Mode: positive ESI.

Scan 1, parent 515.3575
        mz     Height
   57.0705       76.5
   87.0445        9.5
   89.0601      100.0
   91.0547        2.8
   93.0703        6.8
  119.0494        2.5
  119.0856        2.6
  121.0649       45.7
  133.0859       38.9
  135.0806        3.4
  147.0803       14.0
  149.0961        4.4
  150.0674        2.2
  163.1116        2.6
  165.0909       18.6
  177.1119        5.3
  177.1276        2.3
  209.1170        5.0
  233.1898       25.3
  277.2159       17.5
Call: [M+H]+ of C28H50O8, probably CC(C)(C)CC(C)(C)c1ccc(OCCOCCOCCOCCOCCOCCOCCO)cc1. Likely class: Benzene and substituted derivatives. (p = 0.72). Eluted at 10.0 min.
Peaks:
  57.0705: C4H9+
  87.0445: C4H7O2+
  93.0703: C7H9+
  121.0649: C8H9O+
  147.0803: C10H11O+
  149.0961: C10H13O+
  165.0909: C10H13O2+
  209.1170: C12H17O3+
  233.1898: C16H25O+
  277.2159: C18H29O2+
Structure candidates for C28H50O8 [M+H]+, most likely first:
  CC(C)(C)CC(C)(C)c1ccc(OCCOCCOCCOCCOCCOCCOCCO)cc1, p=72%
  something else, p=28%

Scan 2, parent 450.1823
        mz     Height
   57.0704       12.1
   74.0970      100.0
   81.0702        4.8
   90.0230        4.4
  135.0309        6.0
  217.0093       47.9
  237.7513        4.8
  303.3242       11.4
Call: Fragments with one fitting formula: 135.0309 C5H3N4O+, 74.0970 C4H12N+, 57.0704 C4H9+. Eluted at 10.0 min.

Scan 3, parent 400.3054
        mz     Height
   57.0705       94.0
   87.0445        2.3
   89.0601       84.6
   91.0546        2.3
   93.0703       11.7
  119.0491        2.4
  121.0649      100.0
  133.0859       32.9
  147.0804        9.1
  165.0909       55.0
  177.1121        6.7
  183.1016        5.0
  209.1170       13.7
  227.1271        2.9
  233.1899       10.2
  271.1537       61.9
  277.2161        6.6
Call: [M+NH4]+ of C22H38O5, probably Triton X-45(n=4), CC(C)(C)CC(C)(C)c1ccc(OCCOCCOCCOCCO)cc1. (p = 0.79). Eluted at 10.0 min.
Peaks:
  57.0705: C4H9+
  93.0703: C7H9+
  121.0649: C8H9O+
  147.0804: C10H11O+
  165.0909: C10H13O2+
  183.1016: C10H15O3+
  209.1170: C12H17O3+
  271.1537: C14H23O5+
Structure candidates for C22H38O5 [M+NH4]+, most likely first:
  Triton X-45(n=4), CC(C)(C)CC(C)(C)c1ccc(OCCOCCOCCOCCO)cc1, p=79%
  something else, p=21%

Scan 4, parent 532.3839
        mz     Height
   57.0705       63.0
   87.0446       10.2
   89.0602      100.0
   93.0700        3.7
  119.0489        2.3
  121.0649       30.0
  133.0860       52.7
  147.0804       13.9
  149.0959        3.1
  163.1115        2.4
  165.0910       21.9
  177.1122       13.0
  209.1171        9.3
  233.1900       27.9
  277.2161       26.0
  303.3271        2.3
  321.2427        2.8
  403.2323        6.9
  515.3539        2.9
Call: [M+NH4]+ of C28H50O8, probably CC(C)(C)CC(C)(C)c1ccc(OCCOCCOCCOCCOCCOCCOCCO)cc1. Likely class: Benzene and substituted derivatives. (p = 0.78). Eluted at 10.0 min.
Peaks:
  57.0705: C4H9+
  87.0446: C4H7O2+
  121.0649: C8H9O+
  147.0804: C10H11O+
  165.0910: C10H13O2+
  209.1171: C12H17O3+
  233.1900: C16H25O+
  277.2161: C18H29O2+
Structure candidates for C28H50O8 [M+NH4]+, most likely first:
  CC(C)(C)CC(C)(C)c1ccc(OCCOCCOCCOCCOCCOCCOCCO)cc1, p=78%
  something else, p=22%

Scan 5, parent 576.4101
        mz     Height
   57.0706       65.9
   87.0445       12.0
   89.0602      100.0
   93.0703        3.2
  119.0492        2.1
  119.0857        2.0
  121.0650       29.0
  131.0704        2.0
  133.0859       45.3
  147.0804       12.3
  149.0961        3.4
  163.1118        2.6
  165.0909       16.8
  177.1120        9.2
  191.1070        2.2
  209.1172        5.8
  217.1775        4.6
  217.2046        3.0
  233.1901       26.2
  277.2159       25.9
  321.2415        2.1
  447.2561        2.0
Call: Tentatively Anapoe-X-114, CC(C)(C)CC(C)(C)c1ccc(OCCOCCOCCOCCOCCOCCOCCOCCO)cc1 (C30H54O9, [M+NH4]+). (p = 0.53). Eluted at 10.0 min.
Peaks:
  57.0706: C4H9+
  87.0445: C4H7O2+
  89.0602: C4H9O2+
  121.0650: C8H9O+
  133.0859: C6H13O3+
  147.0804: C10H11O+
  165.0909: C10H13O2+
  177.1120: C8H17O4+
  209.1172: C12H17O3+
  233.1901: C16H25O+
  277.2159: C18H29O2+
Structure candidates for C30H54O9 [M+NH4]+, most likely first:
  Anapoe-X-114, CC(C)(C)CC(C)(C)c1ccc(OCCOCCOCCOCCOCCOCCOCCOCCO)cc1, p=53%
  CCCCCCCCc1ccc(OCCOCCOCCOCCOCCOCCOCCOCCO)cc1, p=11%
  something else, p=36%

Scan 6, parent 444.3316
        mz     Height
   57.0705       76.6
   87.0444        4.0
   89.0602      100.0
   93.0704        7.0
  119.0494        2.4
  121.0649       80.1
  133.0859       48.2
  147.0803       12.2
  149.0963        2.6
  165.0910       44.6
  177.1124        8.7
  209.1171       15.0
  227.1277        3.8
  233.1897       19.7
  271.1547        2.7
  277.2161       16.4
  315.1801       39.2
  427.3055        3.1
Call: [M+NH4]+ of C24H42O6, probably CC(C)(C)CC(C)(C)c1ccc(OCCOCCOCCOCCOCCO)cc1. Likely class: Benzene and substituted derivatives. (p = 0.77). Eluted at 10.0 min.
Peaks:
  57.0705: C4H9+
  87.0444: C4H7O2+
  93.0704: C7H9+
  121.0649: C8H9O+
  147.0803: C10H11O+
  165.0910: C10H13O2+
  209.1171: C12H17O3+
  233.1897: C16H25O+
  315.1801: C16H27O6+
Structure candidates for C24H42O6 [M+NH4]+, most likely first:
  CC(C)(C)CC(C)(C)c1ccc(OCCOCCOCCOCCOCCO)cc1, p=77%
  something else, p=23%

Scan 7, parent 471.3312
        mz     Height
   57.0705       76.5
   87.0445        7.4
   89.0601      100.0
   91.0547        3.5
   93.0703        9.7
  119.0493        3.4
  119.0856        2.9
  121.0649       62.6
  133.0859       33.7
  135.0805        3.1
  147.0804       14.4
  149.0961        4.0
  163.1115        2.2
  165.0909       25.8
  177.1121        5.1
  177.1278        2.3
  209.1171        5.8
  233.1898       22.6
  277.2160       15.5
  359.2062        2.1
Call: [M+H]+ of C26H46O7, probably CC(C)(C)CC(C)(C)c1ccc(OCCOCCOCCOCCOCCOCCO)cc1. (p = 0.77). Eluted at 10.0 min.
Peaks:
  57.0705: C4H9+
  87.0445: C4H7O2+
  93.0703: C7H9+
  121.0649: C8H9O+
  147.0804: C10H11O+
  149.0961: C10H13O+
  165.0909: C10H13O2+
  209.1171: C12H17O3+
  233.1898: C16H25O+
  277.2160: C18H29O2+
Structure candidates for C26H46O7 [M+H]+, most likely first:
  CC(C)(C)CC(C)(C)c1ccc(OCCOCCOCCOCCOCCOCCO)cc1, p=77%
  something else, p=23%

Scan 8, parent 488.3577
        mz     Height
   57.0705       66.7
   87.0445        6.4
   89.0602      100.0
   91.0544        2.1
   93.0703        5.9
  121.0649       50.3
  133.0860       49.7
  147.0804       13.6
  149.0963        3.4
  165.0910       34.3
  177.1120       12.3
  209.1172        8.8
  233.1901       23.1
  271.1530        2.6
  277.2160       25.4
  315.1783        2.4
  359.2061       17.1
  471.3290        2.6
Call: [M+NH4]+ of C26H46O7, probably CC(C)(C)CC(C)(C)c1ccc(OCCOCCOCCOCCOCCOCCO)cc1. Likely class: Benzene and substituted derivatives. (p = 0.78). Eluted at 10.0 min.
Peaks:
  57.0705: C4H9+
  87.0445: C4H7O2+
  93.0703: C7H9+
  121.0649: C8H9O+
  147.0804: C10H11O+
  165.0910: C10H13O2+
  209.1172: C12H17O3+
  233.1901: C16H25O+
Structure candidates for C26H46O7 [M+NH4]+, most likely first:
  CC(C)(C)CC(C)(C)c1ccc(OCCOCCOCCOCCOCCOCCO)cc1, p=78%
  something else, p=22%

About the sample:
Source given for the study: environmental samples
Mass spectrometer: Q Exactive
Sample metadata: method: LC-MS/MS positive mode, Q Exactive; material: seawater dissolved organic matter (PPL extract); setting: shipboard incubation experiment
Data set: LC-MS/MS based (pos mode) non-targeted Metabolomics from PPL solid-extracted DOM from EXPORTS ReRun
